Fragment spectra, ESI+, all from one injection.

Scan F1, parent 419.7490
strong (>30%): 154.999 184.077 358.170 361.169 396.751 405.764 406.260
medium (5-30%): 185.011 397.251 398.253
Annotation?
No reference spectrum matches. No formula scored well. It comes off at 693 s.

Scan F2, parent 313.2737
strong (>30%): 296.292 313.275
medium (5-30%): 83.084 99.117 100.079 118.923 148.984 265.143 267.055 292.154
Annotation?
Ion formula C19H37O3+; adduct and structure open. Possibly formed in the source. It comes off at 421 s.

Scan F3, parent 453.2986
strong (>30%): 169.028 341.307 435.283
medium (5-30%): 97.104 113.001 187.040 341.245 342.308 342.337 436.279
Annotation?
Tentatively the lipid LPA 19:0 (C22H45O7P, [M+H]+). This ion alone may not settle the call. (p = 0.60). It comes off at 582 s.
Peaks:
  113.001 CH6O4P+
  169.028 C4H10O5P+
  341.307 C21H41O3+ loss of CH5O4P

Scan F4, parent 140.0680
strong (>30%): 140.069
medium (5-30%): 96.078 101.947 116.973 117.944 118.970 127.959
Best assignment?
Tentative composition C5H11NNaO2+. This ion alone may not settle the call. It comes off at 660 s.

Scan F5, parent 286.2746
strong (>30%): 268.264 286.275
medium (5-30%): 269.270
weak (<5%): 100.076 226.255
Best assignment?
C17H36NO2+; most likely C17H35NO2 as [M+H]+. No structure assigned. A better scan would help confirm this. (p = 0.76). It comes off at 360 s.
Possible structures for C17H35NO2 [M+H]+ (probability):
  3-dehydro-15-methylhexadecasphinganine, CC(C)CCCCCCCCCCCC(=O)C(N)CO, p=0.09
  3-hydroxy-N-methylhexadecanamide, CCCCCCCCCCCCCC(O)CC(=O)NC, p=0.03
  other, p=0.88
Peaks:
  268.264 C17H34NO+ loss of H2O
  286.275 precursor

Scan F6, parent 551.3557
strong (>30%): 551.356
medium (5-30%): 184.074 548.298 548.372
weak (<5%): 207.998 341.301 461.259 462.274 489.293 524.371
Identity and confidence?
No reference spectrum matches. No formula scored well. It comes off at 488 s.

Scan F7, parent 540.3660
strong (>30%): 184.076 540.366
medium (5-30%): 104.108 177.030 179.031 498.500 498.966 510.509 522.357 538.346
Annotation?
Tentative composition C26H55NO8P+. It comes off at 372 s.

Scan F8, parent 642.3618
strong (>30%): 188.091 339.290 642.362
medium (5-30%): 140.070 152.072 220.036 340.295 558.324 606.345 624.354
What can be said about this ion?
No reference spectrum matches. No formula scored well. Mass differences fit H2O to 624.354, 2 H2O to 606.345. Small ions: 152.072 C8H10NO2+. It comes off at 430 s.

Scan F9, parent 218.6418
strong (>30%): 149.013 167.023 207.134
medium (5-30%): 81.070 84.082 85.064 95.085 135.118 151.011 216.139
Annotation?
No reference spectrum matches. No formula scored well. It comes off at 573 s.

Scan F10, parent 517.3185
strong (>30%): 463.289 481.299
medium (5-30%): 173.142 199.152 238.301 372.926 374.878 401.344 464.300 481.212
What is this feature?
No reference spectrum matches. No formula scored well. Mass differences fit 2 H2O to 481.299, 3 H2O to 463.289. It comes off at 349 s.

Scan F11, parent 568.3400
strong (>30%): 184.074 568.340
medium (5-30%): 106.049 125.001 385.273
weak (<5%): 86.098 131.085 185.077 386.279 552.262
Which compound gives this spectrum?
Likely the lipid LPC 22:6 (C30H50NO7P, [M+H]+). A better scan would help confirm this. (p = 0.80). It comes off at 413 s.
Peaks:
  184.074 C5H15NO4P+
  385.273 C18H42O6P+ loss of C12H9NO
  568.340 precursor

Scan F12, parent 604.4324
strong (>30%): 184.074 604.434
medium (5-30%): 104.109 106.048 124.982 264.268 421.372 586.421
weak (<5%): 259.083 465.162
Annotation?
Likely the lipid PC O-24:2 (C32H62NO7P, [M+H]+). (p = 0.74). It comes off at 576 s.
Peaks:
  184.074 C5H15NO4P+
  421.372 C30H47N+•
  604.434 precursor

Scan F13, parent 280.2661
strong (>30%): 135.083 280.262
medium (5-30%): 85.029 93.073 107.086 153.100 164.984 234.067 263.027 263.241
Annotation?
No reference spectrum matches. No formula scored well. Mass differences fit NH3 to 263.241. Small ions: 107.086 C8H11+. It comes off at 364 s.

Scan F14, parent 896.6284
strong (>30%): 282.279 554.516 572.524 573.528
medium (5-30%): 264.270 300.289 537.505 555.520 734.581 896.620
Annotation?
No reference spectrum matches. No formula scored well. Mass differences fit C6H10O5 to 734.581, C12H20O10 to 572.524. It comes off at 665 s.

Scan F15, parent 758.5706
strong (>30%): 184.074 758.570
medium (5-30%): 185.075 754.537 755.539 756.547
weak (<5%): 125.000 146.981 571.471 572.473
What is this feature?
Tentative composition C42H81NO8P+. The call may need more than this one scan. (p = 0.66). It comes off at 704 s.
Peaks:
  184.074 C5H15NO4P+
  758.570 precursor

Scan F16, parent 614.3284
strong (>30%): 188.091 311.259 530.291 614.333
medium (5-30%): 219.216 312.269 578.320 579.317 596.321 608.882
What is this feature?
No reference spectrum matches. No formula scored well. Mass differences fit H2O to 596.321. It comes off at 384 s.

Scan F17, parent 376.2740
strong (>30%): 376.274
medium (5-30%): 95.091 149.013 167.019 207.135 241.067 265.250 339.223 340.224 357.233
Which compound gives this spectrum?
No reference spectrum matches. No formula scored well. It comes off at 575 s.

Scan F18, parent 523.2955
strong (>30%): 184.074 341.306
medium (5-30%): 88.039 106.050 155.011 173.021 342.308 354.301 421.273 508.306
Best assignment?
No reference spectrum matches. No formula scored well. Small ions: 106.050 C3H8NO3+, 88.039 C3H6NO2+. It comes off at 483 s.

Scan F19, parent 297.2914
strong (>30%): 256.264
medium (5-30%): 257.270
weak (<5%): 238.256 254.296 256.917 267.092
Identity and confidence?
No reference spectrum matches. Formula candidates: C18H37N2O+ 0.19. It comes off at 634 s.

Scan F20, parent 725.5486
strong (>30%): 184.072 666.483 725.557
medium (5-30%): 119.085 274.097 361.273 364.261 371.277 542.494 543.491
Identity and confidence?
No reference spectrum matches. No formula scored well. It comes off at 548 s.

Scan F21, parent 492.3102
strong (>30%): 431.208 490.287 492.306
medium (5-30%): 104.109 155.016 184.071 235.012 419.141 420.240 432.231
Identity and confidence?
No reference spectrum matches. No formula scored well. It comes off at 385 s.

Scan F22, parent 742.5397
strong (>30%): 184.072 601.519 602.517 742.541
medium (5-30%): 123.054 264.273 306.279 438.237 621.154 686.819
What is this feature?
Ion formula C41H77NO8P+; adduct and structure open. It comes off at 607 s.

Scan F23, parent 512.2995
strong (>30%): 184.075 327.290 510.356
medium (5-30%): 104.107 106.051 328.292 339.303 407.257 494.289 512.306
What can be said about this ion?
Likely the lipid LPS 17:0 (C23H46NO9P, [M+H]+). (p = 0.86). It comes off at 455 s.
Peaks:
  104.107 C5H14NO+
  106.051 C3H8NO3+
  184.075 C5H15NO4P+
  327.290 C20H39O3+ loss of C3H8NO6P
  407.257 C20H40O6P+ loss of C3H7NO3
  494.289 C23H45NO8P+ loss of H2O
  512.306 precursor

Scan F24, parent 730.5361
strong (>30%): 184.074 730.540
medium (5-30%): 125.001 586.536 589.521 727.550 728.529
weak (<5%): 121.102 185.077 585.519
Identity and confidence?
Tentative composition C40H77NO8P+. Likely class: Glycerophospholipids. (p = 0.74). It comes off at 640 s.
Peaks:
  125.001 C2H6O4P+
  184.074 C5H15NO4P+
  586.536 C35H73NO3P+ loss of C5H4O5
  589.521 C38H69O4+ loss of C2H8NO4P
  730.540 precursor

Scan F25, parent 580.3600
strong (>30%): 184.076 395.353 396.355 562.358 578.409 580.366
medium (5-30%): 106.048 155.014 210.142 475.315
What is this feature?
Likely the lipid LPS 22:1 (C28H54NO9P, [M+H]+). (p = 0.74). It comes off at 554 s.
Peaks:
  395.353 C25H47O3+ loss of C3H8NO6P
  580.366 precursor

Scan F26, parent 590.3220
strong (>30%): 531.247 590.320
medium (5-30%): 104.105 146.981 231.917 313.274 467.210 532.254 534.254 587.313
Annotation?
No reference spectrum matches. No formula scored well. It comes off at 421 s.

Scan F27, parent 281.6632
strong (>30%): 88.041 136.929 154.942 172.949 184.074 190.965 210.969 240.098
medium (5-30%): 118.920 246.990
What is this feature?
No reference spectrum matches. No formula scored well. It comes off at 481 s.

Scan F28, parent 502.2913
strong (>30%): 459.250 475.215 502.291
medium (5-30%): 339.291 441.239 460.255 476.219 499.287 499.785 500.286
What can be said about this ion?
C23H46NNaO7P+; most likely C23H46NO7P as [M+Na]+. No structure assigned. It comes off at 443 s.

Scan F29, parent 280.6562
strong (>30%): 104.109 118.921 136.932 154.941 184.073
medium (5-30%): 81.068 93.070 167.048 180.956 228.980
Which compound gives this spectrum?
Reads as inorganic or metal-containing ion. A better scan would help confirm this. (p = 0.78). It comes off at 453 s.

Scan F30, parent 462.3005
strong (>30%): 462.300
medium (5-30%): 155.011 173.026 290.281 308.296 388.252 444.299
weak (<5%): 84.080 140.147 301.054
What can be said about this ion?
Tentative composition C23H45NO6P+. A better scan would help confirm this. It comes off at 428 s.

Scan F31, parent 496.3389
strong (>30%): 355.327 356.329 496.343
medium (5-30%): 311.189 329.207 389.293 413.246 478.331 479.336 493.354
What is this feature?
Tentative composition C24H51NO7P+. A better scan would help confirm this. It comes off at 512 s.

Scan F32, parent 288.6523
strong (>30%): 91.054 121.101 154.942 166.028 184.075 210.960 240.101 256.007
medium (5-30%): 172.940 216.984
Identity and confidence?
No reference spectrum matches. No formula scored well. It comes off at 418 s.

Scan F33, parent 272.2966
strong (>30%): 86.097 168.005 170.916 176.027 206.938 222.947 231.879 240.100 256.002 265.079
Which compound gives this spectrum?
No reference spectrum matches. No formula scored well. Small ions: 86.097 C5H12N+. It comes off at 397 s.

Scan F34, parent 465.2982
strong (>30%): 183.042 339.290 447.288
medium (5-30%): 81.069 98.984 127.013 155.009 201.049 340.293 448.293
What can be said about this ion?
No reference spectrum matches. Formula candidates: C25H41N2O6+ 0.19. Mass differences fit H2O to 447.288. It comes off at 535 s.

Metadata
Organism or sample type: Mus musculus
MS platform: Bruker impact HD (Q-TOF)
Preparation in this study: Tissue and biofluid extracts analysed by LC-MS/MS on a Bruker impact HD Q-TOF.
Study design: Metabolomics of maternal and fetal tissues and biofluids in a mouse maternal immune stimulation (MIA) model at embryonic day 17.5. Dams were injected with saline or poly(I:C), and many organs were sampled to study the fetomaternal metabolome and the microbiome's role.
Material: fetal intestine
Treatment: saline (vehicle control)
Time: embryonic day 17.5
Data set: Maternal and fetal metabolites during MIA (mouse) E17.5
